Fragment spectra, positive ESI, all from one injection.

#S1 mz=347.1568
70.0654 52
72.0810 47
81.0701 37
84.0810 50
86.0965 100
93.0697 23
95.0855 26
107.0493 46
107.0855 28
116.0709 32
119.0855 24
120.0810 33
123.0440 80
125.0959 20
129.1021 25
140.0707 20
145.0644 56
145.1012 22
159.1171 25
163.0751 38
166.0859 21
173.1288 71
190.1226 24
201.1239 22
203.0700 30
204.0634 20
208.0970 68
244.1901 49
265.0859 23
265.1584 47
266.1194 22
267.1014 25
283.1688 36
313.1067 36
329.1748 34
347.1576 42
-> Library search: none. No formula scored well. Small ions: 159.1171 C12H15+, 145.1012 C11H13+, 120.0810 C8H10N+, 119.0855 C9H11+, 116.0709 C5H10NO2+, 107.0855 C8H11+, 95.0855 C7H11+, 93.0697 C7H9+, 86.0965 C5H12N+, 84.0810 C5H10N+, 81.0701 C6H9+, 72.0810 C4H10N+, 70.0654 C4H8N+. Commonly read as 120.0810 (phenylalanine immonium), 86.0965 (leucine or isoleucine immonium), 84.0810 (lysine or pipecolate immonium), though other structures fit. RT = 2.4 min

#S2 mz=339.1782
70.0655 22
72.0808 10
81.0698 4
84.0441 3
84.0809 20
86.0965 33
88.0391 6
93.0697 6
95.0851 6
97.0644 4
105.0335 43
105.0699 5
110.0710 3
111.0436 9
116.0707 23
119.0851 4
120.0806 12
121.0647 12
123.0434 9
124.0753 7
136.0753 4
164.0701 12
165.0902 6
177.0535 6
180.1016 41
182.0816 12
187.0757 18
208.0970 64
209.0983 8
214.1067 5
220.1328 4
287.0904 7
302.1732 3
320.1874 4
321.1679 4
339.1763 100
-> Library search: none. Formula candidates: C14H23N6O4+ (score 0.43, explains 97%). Small ions: 120.0806 C8H10N+, 119.0851 C9H11+, 116.0707 C5H10NO2+, 110.0710 C5H8N3+, 105.0699 C8H9+, 95.0851 C7H11+, 93.0697 C7H9+, 88.0391 C3H6NO2+, 86.0965 C5H12N+, 84.0809 C5H10N+, 84.0441 C4H6NO+, 81.0698 C6H9+, 72.0808 C4H10N+, 70.0655 C4H8N+. Commonly read as 120.0806 (phenylalanine immonium), 86.0965 (leucine or isoleucine immonium), 84.0809 (lysine or pipecolate immonium), though other structures fit. RT = 2.4 min

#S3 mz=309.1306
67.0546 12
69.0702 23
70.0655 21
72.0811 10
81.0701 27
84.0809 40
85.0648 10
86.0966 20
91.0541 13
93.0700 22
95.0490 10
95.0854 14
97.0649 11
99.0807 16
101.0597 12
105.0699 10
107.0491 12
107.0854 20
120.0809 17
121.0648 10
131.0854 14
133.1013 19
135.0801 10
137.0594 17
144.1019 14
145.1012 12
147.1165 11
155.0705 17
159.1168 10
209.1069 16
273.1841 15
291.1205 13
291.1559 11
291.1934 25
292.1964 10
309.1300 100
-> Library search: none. No formula scored well. Mass differences fit H2O to 291.1205. Small ions: 159.1168 C12H15+, 155.0705 C8H11O3+, 147.1165 C11H15+, 145.1012 C11H13+, 133.1013 C10H13+, 131.0854 C10H11+, 120.0809 C8H10N+, 107.0854 C8H11+, 105.0699 C8H9+, 99.0807 C6H11O+, 95.0854 C7H11+, 93.0700 C7H9+, 91.0541 C7H7+, 86.0966 C5H12N+, 84.0809 C5H10N+, 81.0701 C6H9+, 72.0811 C4H10N+, 70.0655 C4H8N+, 69.0702 C5H9+, 67.0546 C5H7+. Commonly read as 120.0809 (phenylalanine immonium), 91.0541 (benzyl or tropylium), 86.0966 (leucine or isoleucine immonium), though other structures fit. RT = 2.4 min

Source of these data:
Sample origin: Mus musculus
Mass spectrometer: Q Exactive
Study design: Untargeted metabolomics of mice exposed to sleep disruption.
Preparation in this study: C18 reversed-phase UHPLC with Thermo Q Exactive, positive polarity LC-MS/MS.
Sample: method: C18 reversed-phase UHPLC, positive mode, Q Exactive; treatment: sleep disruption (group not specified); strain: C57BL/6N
Data set: ONR MouseStudy
